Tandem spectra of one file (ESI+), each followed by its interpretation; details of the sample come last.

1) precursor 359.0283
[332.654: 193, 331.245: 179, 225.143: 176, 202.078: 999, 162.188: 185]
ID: Unassigned. The spectrum may be mixed. RT = 1378 s Collision energy 23.

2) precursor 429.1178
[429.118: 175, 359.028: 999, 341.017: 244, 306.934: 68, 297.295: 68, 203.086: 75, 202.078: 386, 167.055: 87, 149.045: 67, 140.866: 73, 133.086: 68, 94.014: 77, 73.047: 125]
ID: Likely siloxane background ion. Confidence 0.95. The spectrum may be mixed. RT = 1379 s Collision energy 23.

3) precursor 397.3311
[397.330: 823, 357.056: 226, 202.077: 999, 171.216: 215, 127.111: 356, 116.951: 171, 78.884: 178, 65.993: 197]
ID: Tentative composition C24H45O4+. A better scan would help confirm this. RT = 1379 s Collision energy 23.

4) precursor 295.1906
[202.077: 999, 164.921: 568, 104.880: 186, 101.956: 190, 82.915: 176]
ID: Tentative composition C17H27O4+. Another ion of the same compound would help confirm this. Some main peaks are unassigned, so the spectrum may be mixed. The spectrum may be mixed. RT = 1379 s Collision energy 23.

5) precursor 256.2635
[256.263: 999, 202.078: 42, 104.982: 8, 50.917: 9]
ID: Tentative composition C16H34NO+. Another ion of the same compound would help confirm this. RT = 1379 s Collision energy 23.

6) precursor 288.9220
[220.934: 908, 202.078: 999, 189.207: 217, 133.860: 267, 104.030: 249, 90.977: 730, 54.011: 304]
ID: Likely inorganic or metal-containing ion. A better scan would help confirm this. Confidence 0.78. RT = 1379 s Collision energy 23.

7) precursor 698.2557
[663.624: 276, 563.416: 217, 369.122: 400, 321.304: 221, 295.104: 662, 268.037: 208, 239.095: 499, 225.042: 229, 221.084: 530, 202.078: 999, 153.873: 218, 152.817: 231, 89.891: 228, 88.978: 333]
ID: Likely siloxane background ion. A better scan would help confirm this. Confidence 0.93. RT = 1379 s Collision energy 23.

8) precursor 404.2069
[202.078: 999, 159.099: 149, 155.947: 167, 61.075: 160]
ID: Tentative composition C22H30NO6+. A better scan would help confirm this. Confidence 0.75. RT = 1379 s Collision energy 23.

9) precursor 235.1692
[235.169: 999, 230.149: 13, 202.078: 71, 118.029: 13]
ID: Tentative composition C15H23O2+. RT = 1382 s Collision energy 23.

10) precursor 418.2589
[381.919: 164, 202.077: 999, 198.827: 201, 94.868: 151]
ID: Tentative composition C24H36NO5+. Confidence 0.60. RT = 1382 s Collision energy 23.
Ranked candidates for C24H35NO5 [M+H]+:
  Decoquinate, CCCCCCCCCCOc1cc2c(O)c(C(=O)OCC)cnc2cc1OCC, p=0.30
  none of these, p=0.70

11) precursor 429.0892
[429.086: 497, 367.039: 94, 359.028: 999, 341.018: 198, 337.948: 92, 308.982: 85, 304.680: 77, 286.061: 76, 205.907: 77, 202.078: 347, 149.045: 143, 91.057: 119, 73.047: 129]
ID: Likely siloxane background ion. Confidence 0.95. RT = 1384 s Collision energy 23.

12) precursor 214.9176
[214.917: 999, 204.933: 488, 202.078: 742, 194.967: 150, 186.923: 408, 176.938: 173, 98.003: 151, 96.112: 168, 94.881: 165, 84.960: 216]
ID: Tentative composition C5HClNaO4S+. A better scan would help confirm this. RT = 1384 s Collision energy 23.

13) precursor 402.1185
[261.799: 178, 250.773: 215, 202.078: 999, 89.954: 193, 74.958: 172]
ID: Formula candidates: C20H20NO8+ (36% of fragment height). RT = 1384 s Collision energy 23.

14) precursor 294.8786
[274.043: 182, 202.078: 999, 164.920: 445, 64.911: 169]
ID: Likely inorganic or metal-containing ion. A better scan would help confirm this. Confidence 0.78. RT = 1386 s Collision energy 23.

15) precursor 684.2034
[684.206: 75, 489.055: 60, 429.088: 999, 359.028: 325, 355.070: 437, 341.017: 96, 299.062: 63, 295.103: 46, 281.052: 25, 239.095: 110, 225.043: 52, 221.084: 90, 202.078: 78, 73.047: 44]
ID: Likely siloxane background ion. Confidence 0.95. RT = 1387 s Collision energy 23.

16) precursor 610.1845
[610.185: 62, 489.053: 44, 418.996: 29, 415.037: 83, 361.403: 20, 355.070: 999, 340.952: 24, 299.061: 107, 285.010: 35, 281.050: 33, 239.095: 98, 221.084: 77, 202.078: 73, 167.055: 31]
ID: Likely siloxane background ion. Confidence 0.95. RT = 1387 s Collision energy 23.

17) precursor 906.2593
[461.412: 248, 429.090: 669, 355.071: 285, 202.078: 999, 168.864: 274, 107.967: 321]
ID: Likely siloxane background ion. Confidence 0.95. RT = 1387 s Collision energy 23.

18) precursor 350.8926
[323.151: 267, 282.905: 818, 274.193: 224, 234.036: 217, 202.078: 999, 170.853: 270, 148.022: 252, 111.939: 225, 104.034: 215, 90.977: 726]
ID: Likely inorganic or metal-containing ion. Confidence 0.80. RT = 1388 s Collision energy 23.

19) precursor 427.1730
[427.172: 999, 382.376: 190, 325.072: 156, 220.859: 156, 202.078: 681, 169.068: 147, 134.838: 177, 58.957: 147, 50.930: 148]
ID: Formula candidates: C25H28FO3S+ (33% of fragment height). RT = 1388 s Collision energy 23.

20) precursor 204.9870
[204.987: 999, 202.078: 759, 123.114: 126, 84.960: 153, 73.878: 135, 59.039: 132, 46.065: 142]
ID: Likely inorganic or metal-containing ion. A better scan would help confirm this. Confidence 0.78. RT = 1389 s Collision energy 23.

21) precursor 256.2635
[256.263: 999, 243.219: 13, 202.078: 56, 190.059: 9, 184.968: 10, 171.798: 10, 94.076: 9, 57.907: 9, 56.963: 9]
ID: Ion formula C16H34NO+; adduct and structure open. A better scan would help confirm this. RT = 1390 s Collision energy 23.

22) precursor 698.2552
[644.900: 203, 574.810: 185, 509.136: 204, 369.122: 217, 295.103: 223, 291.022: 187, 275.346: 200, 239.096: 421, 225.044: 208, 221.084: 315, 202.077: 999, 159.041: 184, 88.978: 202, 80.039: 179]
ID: Likely siloxane background ion. A better scan would help confirm this. Confidence 0.93. RT = 1390 s Collision energy 23.

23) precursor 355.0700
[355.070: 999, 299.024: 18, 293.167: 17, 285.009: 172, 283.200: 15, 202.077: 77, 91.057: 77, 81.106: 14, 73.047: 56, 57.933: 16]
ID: Likely siloxane background ion. Confidence 0.95. RT = 1390 s Collision energy 23.

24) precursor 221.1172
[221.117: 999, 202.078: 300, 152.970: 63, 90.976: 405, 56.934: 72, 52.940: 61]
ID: Tentative composition C13H17O3+. The spectrum may be mixed. RT = 1392 s Collision energy 23.

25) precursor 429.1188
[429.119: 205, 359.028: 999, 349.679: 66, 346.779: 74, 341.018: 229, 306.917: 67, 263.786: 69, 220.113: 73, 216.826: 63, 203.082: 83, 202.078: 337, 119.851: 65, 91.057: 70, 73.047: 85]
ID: Likely siloxane background ion. Confidence 0.95. The spectrum may be mixed. RT = 1392 s Collision energy 23.

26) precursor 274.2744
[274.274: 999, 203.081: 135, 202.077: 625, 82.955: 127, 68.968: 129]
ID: Tentative composition C16H36NO2+. A better scan would help confirm this. Some main peaks are unassigned, so the spectrum may be mixed. RT = 1393 s Collision energy 23.

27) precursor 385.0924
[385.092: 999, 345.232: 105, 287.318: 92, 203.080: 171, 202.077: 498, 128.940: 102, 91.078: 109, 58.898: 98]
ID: Formula candidates: C18H17ClF3N2O2+ (41% of fragment height). RT = 1393 s Collision energy 23.

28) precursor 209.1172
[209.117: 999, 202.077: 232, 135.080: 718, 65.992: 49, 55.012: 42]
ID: Likely formula C12H16O3 ([M+H]+, ion C12H17O3+). Confidence 0.75. RT = 1394 s Collision energy 23.
Annotated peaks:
  135.080: C9H11O+ (loss of C3H6O2)
  209.117: C12H17O3+ (precursor)

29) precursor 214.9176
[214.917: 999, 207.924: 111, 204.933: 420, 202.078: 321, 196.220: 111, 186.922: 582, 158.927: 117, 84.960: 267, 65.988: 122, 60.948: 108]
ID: Tentative composition C5HClNaO4S+. A better scan would help confirm this. RT = 1395 s Collision energy 23.

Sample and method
Organism: Homo sapiens
Instrument: Thermo Orbitrap Exploris 240
Preparation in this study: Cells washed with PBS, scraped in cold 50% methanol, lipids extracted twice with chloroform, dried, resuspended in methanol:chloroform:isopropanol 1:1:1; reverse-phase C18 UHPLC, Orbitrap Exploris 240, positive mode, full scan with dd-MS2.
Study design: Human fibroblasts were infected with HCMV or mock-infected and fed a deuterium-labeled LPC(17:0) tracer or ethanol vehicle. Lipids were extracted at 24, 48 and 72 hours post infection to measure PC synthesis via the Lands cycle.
Sample: time: 24 hours post infection; treatment: HCMV infection (TB40/E-GFP); strain: HFF-hTERT fibroblasts; material: cultured fibroblast cells
Data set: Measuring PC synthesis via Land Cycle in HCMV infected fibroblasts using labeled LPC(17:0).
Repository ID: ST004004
